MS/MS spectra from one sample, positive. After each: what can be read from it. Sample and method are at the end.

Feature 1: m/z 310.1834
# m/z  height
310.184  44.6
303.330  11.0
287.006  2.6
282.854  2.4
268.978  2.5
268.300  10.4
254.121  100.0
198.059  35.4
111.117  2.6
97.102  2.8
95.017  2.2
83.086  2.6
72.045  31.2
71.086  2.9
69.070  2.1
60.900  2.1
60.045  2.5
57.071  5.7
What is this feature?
Losses from the precursor: C4H8 to 254.121. Tentative composition C17H28NO2S+. tR 12.4 min.

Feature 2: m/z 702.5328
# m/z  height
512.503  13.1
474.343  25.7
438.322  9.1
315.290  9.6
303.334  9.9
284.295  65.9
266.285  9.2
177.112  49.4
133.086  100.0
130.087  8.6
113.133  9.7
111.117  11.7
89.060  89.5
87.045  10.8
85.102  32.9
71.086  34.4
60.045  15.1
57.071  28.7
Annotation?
By mass alone: 89.060 C4H9O2+, 85.102 C6H13+, 71.086 C5H11+, 60.045 C2H6NO+, 57.071 C4H9+. No confident formula. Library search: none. tR 12.6 min.

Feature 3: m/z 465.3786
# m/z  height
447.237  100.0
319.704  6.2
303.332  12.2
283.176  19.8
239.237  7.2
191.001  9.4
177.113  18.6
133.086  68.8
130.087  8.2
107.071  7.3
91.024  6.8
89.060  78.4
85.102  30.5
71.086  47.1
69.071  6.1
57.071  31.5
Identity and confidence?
Likely formula C25H52O7 ([M+H]+, ion C25H53O7+). Likely class: Organooxygen compounds. Confidence 0.92. tR 12.8 min.
Candidates for C25H52O7 [M+H]+, with the chance of each: 30% CCCCCCCCCCCCCOCCOCCOCCOCCOCCOCCO; 12% CC(C)CCCCCCCCCCOCCOCCOCCOCCOCCOCCO; 58% other

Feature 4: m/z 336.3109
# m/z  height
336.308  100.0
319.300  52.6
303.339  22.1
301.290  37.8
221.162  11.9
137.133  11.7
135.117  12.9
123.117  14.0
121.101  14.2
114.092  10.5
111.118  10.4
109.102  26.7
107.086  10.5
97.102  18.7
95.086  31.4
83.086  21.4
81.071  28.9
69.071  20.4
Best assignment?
By mass alone: 109.102 C8H13+, 95.086 C7H11+, 83.086 C6H11+, 81.071 C6H9+, 69.071 C5H9+. No confident formula. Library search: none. tR 12.9 min.

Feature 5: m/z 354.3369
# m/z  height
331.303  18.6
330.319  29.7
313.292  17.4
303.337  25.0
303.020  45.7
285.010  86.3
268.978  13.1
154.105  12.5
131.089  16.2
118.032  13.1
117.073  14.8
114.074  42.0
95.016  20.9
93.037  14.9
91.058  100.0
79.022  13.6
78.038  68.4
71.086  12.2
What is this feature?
Tentative composition C22H44NO2+. Much of the strong signal is not assigned to this ion. tR 13.6 min.

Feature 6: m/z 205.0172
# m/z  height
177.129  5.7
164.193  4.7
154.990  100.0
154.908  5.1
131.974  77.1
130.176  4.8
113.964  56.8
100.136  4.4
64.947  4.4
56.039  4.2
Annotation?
Likely iron adduct ion: FeC7H9N4+. Confidence 0.87. tR 13.8 min.

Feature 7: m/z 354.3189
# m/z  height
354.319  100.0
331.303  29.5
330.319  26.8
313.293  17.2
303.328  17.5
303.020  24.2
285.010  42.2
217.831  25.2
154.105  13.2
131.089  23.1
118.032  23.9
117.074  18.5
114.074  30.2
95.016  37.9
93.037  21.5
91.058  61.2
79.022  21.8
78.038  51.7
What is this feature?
No confident formula. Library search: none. tR 14.1 min.

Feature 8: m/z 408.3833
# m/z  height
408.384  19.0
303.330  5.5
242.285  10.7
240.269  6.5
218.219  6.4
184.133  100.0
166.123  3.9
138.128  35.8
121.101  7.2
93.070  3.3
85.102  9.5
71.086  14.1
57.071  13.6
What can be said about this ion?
Tentative composition C26H50NO2+. Confidence 0.71. tR 14.2 min.

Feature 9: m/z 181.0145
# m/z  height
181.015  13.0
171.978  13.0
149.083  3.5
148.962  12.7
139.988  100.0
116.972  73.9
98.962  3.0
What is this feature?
Likely inorganic or metal-containing ion. Confidence 0.80. tR 14.5 min.

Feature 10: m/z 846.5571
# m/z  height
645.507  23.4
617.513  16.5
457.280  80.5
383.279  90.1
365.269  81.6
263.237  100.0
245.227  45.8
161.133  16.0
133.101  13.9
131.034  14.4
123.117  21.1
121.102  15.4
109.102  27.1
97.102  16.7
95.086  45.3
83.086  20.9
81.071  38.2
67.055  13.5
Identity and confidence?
By mass alone: 123.117 C9H15+, 109.102 C8H13+, 95.086 C7H11+, 83.086 C6H11+, 81.071 C6H9+. No confident formula. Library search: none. tR 14.5 min.

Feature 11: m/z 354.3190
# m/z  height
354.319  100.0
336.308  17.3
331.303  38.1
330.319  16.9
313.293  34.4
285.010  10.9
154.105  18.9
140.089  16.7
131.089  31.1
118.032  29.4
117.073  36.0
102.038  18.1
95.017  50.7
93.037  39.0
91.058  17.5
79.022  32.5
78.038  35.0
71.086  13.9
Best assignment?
By mass alone: 71.086 C5H11+. No confident formula. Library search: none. tR 14.6 min.

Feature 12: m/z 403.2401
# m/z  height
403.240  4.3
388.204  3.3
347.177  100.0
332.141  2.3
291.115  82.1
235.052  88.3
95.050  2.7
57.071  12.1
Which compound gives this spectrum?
Likely formula C24H35O3P ([M+H]+, ion C24H36O3P+). tR 14.8 min.

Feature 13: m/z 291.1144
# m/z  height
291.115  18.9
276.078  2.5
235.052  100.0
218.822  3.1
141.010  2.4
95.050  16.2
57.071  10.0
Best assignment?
Losses from the precursor: C4H8 to 235.052. By mass alone: 95.050 C6H7O+, 57.071 C4H9+. No confident formula. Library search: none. tR 14.8 min.

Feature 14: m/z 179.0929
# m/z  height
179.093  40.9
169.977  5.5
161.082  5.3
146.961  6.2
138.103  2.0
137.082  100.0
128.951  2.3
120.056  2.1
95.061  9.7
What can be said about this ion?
Losses from the precursor: C2H2O to 137.082. Likely formula C8H10N4O ([M+H]+, ion C8H11N4O+). Confidence 0.80. tR 15.1 min.
Candidates for C8H10N4O [M+H]+, with the chance of each: 11% CC(=O)Nc1c(C#N)c(C)nn1C (in silico); 89% other

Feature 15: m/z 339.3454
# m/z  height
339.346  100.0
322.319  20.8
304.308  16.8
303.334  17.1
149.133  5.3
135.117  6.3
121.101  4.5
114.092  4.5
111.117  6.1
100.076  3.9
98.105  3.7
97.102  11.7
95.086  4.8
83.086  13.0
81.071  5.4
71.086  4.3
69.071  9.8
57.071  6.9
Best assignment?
The ion is C22H44NO+. Likely class: Fatty Acyls. The selected precursor is its M+1 isotope peak. Confidence 0.98. tR 15.8 min.

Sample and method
Instrument: Orbitrap QExactive HF
This injection: run type: blank
Project: DOM Interlab-LCMS 2021 - lab15
MassIVE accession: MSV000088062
